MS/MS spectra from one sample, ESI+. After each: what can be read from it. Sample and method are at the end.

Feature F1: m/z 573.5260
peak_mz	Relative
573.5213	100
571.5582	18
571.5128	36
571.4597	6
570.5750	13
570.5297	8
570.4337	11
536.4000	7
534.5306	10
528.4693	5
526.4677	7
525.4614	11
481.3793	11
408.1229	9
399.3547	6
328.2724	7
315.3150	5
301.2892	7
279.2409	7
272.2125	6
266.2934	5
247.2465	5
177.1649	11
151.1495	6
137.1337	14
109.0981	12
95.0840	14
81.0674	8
Tentative composition C36H70NaO3+. This ion alone may not settle the call. Retention 13.6 min.

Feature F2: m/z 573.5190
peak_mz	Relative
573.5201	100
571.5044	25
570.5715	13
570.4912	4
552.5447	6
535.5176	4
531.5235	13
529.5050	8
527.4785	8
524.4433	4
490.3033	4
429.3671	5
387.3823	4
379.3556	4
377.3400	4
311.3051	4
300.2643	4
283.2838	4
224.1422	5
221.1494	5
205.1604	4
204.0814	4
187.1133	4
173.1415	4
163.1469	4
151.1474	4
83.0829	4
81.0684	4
Tentative composition C36H70NaO3+. This ion alone may not settle the call. Retention 13.6 min.

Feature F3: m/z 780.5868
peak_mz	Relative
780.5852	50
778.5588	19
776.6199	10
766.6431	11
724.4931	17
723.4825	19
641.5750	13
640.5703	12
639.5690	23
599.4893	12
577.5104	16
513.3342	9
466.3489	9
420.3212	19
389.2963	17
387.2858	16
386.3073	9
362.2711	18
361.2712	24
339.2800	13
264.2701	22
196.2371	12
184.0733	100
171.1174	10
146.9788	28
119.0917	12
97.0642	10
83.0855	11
Neutral losses: C2H8NO4P to 639.5690, C8H13NO5 to 577.5104. By mass alone: 171.1174 C13H15+, 83.0855 C6H11+. Retention 13.2 min.

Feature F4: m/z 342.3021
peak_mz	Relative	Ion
340.3220	8
340.2920	13
340.0603	8
326.2792	32
325.2750	100	C20H37O3+ (NH3 lost)
307.2676	9
280.2386	11
279.2345	76	C18H31O2+ (C2H9NO lost)
261.2260	15
219.2122	7
217.1444	9
209.1552	8
193.0604	7
167.1467	8
155.1118	7
153.1265	23	C10H17O+
153.1009	9
148.1217	6
147.1200	7
135.1154	8
133.1030	8	C10H13+
127.1142	7
123.1192	12
119.0854	10	C9H11+
107.0866	13	C8H11+
96.0877	6
95.0848	10	C7H11+
85.0669	7
Tentative composition C20H40NO3+. Confidence 0.81. Retention 10.2 min.

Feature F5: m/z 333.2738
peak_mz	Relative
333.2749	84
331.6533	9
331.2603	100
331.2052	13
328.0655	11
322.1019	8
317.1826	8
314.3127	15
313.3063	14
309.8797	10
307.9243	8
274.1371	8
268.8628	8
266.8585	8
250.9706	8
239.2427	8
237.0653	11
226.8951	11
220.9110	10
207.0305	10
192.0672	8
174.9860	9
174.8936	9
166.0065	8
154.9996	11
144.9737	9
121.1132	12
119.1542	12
Tentative composition C20H38NaO2+. This ion alone may not settle the call. Retention 15.0 min.

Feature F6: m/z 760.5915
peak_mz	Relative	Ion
760.5853	71	C42H83NO8P+ (precursor)
757.8705	5
757.5542	14
756.8897	4
756.5245	4
632.4230	4
554.3728	5
505.3193	5
496.3222	6
438.2936	4
371.7311	4
185.0761	5
184.0748	100
175.1356	5
166.0677	4
117.0909	6	C6H13O2+
[M+H]+ of PC 34:1, C42H82NO8P. This scan alone may not settle the call. Confidence 0.91. Retention 14.4 min.

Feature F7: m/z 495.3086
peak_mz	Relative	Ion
495.3082	45	C24H48O8P+ (precursor)
492.3864	5
492.3357	8
327.2859	10
323.3008	4
249.2582	5	C18H33+
247.0573	12	C6H16O8P+
229.0470	42	C6H14O7P+
184.0740	24
173.0221	35
155.0110	100	C3H8O5P+
135.1159	5	C10H15+
125.0014	5	C2H6O4P+
104.1078	23
98.9850	16	H4O4P+
95.0859	5	C7H11+
86.0958	4
81.0684	9
Probably LPG O-18:2, C24H47O8P, as [M+H]+. Confidence 0.71. Retention 8.2 min.

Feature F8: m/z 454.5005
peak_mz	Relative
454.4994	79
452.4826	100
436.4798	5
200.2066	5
Candidate ion formulas, none certain: C30H64NO+ (39% of fragment height). Retention 12.2 min.

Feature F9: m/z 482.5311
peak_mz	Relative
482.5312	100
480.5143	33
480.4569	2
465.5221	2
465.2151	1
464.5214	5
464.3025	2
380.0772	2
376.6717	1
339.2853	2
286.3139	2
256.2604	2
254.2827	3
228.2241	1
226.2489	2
The ion is C32H68NO+. This scan alone may not settle the call. Retention 14.6 min.

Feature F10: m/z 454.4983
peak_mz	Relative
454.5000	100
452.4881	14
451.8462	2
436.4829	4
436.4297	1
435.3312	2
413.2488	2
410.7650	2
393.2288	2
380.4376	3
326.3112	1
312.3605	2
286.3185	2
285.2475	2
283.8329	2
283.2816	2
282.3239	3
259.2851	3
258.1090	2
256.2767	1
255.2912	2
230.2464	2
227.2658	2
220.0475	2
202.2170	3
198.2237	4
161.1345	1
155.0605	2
Tentative composition C30H64NO+. Retention 11.6 min.

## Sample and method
Source: Mus musculus
Acquired on: maXis
Run details: strain: C57Bl/6; time: 6 months; treatment: high-fat diet; extract: ethanol-water (9:1); antibiotics: none; material: feces; method: reverse phase C18, ESI positive, maXis Impact HD; genotype: Cd8a knockout; health: NASH, obesity, CD8KO
Study: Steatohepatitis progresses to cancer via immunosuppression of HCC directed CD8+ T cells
Tags: Steatohepatitis, cancer, immunosuppression, NASH, NAFLD, HCC
